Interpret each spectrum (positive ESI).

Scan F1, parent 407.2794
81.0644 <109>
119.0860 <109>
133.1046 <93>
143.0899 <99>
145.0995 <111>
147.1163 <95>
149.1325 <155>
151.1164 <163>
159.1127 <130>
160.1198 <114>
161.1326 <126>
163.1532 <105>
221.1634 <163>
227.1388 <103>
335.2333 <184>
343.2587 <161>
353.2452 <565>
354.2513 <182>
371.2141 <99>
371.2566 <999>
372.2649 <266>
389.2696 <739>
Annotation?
Likely formula C24H38O5 ([M+H]+, ion C24H39O5+). Class: Steroids and steroid derivatives. (p = 0.80). Retention time: 364 s.
Peaks:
119.0860 = C9H11+
147.1163 = C11H15+
149.1325 = C11H17+
161.1326 = C12H17+
371.2566 = C24H35O3+ (2 H2O lost)
372.2649 = C24H36O3+•
389.2696 = C24H37O4+ (H2O lost)

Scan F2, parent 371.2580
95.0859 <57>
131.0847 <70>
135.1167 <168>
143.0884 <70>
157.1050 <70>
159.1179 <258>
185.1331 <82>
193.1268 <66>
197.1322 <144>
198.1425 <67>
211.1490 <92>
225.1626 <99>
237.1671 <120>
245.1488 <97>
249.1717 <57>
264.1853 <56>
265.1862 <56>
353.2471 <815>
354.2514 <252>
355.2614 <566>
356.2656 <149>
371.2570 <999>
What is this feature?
Ion formula C24H35O3+; adduct and structure open. Retention time: 335 s.

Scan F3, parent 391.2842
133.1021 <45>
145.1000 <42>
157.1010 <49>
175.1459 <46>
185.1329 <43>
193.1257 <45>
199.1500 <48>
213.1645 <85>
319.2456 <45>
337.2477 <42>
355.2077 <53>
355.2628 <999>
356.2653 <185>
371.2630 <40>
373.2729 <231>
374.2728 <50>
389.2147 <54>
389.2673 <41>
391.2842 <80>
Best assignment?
Ion formula C24H39O4+; adduct and structure open. This scan alone may not settle the call. (p = 0.98). Retention time: 354 s.
Peaks:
133.1021 = C10H13+
157.1010 = C12H13+
185.1329 = C14H17+
213.1645 = C16H21+
355.2628 = C24H35O2+ (2 H2O lost)
373.2729 = C24H37O3+ (H2O lost)
391.2842 = C24H39O4+ precursor

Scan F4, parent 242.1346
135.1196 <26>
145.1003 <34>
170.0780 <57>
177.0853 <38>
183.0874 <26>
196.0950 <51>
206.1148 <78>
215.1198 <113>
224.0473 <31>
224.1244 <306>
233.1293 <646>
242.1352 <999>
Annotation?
Neutral losses: H2O to 224.1244, 2 H2O to 206.1148. Retention time: 352 s.

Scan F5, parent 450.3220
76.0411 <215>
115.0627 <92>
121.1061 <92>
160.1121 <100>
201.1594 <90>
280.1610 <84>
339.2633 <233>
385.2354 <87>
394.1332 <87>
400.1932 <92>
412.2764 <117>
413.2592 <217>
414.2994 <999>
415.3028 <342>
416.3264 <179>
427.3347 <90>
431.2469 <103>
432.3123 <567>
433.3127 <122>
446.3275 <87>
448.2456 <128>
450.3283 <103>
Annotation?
[M+H]+ of C26H43NO5; a weak lead is Glycohyodeoxycholic acid, CC(CCC(=O)NCC(=O)O)C1CCC2C3CC(O)C4CC(O)CCC4(C)C3CCC12C or something close to it. (p = 0.68). Retention time: 363 s.
Possible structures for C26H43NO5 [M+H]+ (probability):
glycodeoxycholic acid, CC(CCC(=O)NCC(=O)O)C1CCC2C3CCC4CC(O)CCC4(C)C3CC(O)C12C, p=30%
Glycohyodeoxycholic acid, CC(CCC(=O)NCC(=O)O)C1CCC2C3CC(O)C4CC(O)CCC4(C)C3CCC12C, p=3%
other, p=67%
Peaks:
160.1121 = C11H14N+
414.2994 = C26H40NO3+ (2 H2O lost)
432.3123 = C26H42NO4+ (H2O lost)

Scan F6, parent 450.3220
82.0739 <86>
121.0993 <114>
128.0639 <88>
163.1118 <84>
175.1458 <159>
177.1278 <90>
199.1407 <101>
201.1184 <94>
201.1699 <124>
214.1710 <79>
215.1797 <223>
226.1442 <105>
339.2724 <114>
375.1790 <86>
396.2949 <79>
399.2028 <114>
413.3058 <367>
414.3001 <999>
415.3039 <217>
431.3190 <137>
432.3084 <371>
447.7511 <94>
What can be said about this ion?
[M+H]+ of C26H43NO5; a weak lead is Glycoursodeoxycholic acid, CC(CCC(=O)NCC(=O)O)C1CCC2C3C(O)CC4CC(O)CCC4(C)C3CCC12C or something close to it. Retention time: 353 s.

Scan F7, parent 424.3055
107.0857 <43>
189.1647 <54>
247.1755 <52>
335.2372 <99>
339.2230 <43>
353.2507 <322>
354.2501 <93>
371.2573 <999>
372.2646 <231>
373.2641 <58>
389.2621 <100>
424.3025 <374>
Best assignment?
[M+NH4]+ of C24H38O5; probably 3-Dehydrocholic acid, CC(CCC(=O)O)C1CCC2C3C(O)CC4CC(=O)CCC4(C)C3CC(O)C12C or a near isomer. This scan alone may not settle the call. (p = 0.82). Retention time: 339 s.
Possible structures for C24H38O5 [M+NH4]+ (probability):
3-Dehydrocholic acid, CC(CCC(=O)O)C1CCC2C3C(O)CC4CC(=O)CCC4(C)C3CC(O)C12C, p=35%
other, p=65%
Peaks:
107.0857 = C8H11+
189.1647 = C14H21+
335.2372 = C24H31O+ (H11NO4 lost)
371.2573 = C24H35O3+ (2 H2O + NH3 lost)
372.2646 = C24H36O3+•
424.3025 = C24H42NO5+ precursor

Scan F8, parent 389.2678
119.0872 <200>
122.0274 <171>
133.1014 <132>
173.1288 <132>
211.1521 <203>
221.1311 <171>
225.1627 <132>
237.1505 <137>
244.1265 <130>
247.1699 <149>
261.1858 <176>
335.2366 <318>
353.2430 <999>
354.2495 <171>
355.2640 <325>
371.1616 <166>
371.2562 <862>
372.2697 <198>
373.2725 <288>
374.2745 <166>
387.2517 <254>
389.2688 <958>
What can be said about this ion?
Ion formula C24H37O4+; adduct and structure open. Retention time: 364 s.

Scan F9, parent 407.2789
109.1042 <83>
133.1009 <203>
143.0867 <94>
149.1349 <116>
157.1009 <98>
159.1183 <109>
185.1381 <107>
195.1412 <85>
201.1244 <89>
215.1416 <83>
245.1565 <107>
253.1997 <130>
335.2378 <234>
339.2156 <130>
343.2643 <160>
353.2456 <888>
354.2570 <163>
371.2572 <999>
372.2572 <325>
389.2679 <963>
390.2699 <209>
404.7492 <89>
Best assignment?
Ion formula C24H39O5+; adduct and structure open. This scan alone may not settle the call. (p = 0.98). Retention time: 363 s.
Peaks:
133.1009 = C10H13+
157.1009 = C12H13+
335.2378 = C24H31O+ (H8O4 lost)
339.2156 = C19H31O5+ (C5H8 lost)
343.2643 = C23H35O2+ (CH2O2 + H2O lost)
354.2570 = C24H34O2+•
371.2572 = C24H35O3+ (2 H2O lost)
389.2679 = C24H37O4+ (H2O lost)

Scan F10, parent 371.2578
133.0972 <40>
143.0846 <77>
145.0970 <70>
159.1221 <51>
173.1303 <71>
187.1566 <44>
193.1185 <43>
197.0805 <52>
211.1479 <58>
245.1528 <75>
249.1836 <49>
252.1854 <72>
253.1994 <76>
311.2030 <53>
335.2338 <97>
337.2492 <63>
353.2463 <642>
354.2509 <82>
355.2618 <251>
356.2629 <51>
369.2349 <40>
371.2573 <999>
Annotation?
Ion formula C24H35O3+; adduct and structure open. This scan alone may not settle the call. (p = 0.96). Retention time: 334 s.
Peaks:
143.0846 = C11H11+
211.1479 = C16H19+
245.1528 = C16H21O2+
353.2463 = C24H33O2+ (H2O lost)
371.2573 = C24H35O3+ precursor

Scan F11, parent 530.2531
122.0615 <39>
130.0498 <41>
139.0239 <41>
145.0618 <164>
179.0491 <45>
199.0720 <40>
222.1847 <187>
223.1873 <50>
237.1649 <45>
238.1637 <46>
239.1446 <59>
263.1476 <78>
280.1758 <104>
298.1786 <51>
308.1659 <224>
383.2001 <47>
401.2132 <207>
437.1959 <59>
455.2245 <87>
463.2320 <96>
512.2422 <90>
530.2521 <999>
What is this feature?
Neutral losses: H2O to 512.2422, C5H7NO3 to 401.2132. By mass alone: 130.0498 C5H8NO3+. Ranked ion formulas (unconfirmed): C27H41NNaO6S+ (93% of fragment height). Retention time: 339 s.

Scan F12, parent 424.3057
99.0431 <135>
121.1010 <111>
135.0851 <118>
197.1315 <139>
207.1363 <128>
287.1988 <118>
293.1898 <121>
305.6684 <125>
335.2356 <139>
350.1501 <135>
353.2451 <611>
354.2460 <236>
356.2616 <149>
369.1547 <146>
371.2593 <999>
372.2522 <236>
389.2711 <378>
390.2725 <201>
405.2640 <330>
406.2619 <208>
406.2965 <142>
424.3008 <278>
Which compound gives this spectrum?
Ion formula C24H42NO5+; adduct and structure open. Retention time: 334 s.

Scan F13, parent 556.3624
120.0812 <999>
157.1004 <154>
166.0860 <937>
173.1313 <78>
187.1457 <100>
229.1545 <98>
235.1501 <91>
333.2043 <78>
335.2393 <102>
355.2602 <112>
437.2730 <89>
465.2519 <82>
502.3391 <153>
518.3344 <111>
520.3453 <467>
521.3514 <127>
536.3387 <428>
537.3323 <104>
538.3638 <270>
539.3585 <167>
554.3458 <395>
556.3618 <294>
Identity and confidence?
[M+H]+ of C33H49NO6; a weak lead is Phe-CA, CC(CCC(=O)NC(Cc1ccccc1)C(=O)O)C1CCC2C3C(O)CC4CC(O)CCC4(C)C3CC(O)C12C or something close to it. Retention time: 351 s.

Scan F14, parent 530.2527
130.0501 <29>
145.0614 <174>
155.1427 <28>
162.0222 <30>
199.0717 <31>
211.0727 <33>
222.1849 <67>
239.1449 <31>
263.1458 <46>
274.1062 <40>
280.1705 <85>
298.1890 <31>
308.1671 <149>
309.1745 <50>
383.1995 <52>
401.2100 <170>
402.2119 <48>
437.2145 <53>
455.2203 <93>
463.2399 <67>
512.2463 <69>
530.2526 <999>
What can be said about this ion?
Neutral losses: C2H5NO2 to 455.2203, C5H7NO3 to 401.2100. By mass alone: 130.0501 C5H8NO3+. Retention time: 336 s.

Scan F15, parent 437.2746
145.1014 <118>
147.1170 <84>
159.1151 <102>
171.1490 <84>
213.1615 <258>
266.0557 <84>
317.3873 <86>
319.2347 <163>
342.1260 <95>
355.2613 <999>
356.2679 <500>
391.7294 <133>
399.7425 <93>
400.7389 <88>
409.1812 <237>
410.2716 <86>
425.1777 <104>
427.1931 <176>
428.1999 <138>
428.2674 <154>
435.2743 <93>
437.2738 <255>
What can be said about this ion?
By mass alone: 147.1170 C11H15+, 145.1014 C11H13+. Retention time: 350 s.

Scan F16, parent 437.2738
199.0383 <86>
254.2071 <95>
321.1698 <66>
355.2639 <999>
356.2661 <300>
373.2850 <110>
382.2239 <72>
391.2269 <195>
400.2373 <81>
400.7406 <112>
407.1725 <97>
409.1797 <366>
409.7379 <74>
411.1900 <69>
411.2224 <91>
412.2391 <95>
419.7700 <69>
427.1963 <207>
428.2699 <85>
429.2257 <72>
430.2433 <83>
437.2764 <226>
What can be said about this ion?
No confident match or formula. Retention time: 347 s.

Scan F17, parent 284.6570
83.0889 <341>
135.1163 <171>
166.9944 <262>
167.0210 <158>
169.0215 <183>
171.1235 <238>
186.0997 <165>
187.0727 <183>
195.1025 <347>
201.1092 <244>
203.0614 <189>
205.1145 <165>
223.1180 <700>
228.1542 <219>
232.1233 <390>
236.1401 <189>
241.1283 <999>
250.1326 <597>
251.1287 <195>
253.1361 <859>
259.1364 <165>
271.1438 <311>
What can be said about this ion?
No confident match or formula. Retention time: 339 s.

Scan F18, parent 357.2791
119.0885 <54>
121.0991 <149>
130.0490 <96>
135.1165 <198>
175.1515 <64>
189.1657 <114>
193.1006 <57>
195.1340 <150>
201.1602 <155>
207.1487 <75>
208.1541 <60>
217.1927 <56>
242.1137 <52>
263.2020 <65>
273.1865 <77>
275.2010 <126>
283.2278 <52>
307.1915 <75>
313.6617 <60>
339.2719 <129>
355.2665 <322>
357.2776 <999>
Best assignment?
Ion formula probably C24H37O2+. Retention time: 338 s.

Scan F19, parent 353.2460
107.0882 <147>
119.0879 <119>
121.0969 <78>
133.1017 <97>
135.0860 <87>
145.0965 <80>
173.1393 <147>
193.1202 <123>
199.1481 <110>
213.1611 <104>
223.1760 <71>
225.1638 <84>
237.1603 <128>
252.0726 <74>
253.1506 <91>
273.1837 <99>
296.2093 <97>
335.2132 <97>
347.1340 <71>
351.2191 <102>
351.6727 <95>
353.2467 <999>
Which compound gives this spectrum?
Ion formula probably C24H33O2+. This scan alone may not settle the call. Retention time: 336 s.

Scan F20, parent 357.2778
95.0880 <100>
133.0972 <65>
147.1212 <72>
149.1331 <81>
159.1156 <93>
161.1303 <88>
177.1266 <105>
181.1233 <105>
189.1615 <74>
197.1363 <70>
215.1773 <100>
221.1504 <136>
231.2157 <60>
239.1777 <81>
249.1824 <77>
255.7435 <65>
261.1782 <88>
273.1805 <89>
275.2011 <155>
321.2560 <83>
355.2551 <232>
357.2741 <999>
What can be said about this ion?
By mass alone: 149.1331 C11H17+, 133.0972 C5H13N2O2+. Retention time: 339 s.

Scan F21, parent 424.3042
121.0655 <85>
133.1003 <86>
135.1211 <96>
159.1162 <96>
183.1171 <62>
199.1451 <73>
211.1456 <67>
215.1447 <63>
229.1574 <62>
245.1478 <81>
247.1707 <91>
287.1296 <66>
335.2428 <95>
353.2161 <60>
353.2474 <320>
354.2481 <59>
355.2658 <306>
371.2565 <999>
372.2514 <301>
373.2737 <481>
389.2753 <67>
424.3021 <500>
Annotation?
By mass alone: 159.1162 C12H15+, 121.0655 C8H9O+. Retention time: 340 s.

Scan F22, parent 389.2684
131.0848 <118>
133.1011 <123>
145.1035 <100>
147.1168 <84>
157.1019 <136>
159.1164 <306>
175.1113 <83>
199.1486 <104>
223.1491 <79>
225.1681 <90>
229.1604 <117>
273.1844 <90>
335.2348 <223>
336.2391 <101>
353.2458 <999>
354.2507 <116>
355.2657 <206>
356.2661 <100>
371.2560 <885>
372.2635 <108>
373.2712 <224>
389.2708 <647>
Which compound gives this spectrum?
Ion formula C24H37O4+; adduct and structure open. Retention time: 365 s.

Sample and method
Organism or sample type: Mus musculus
MS platform: maXis
Preparation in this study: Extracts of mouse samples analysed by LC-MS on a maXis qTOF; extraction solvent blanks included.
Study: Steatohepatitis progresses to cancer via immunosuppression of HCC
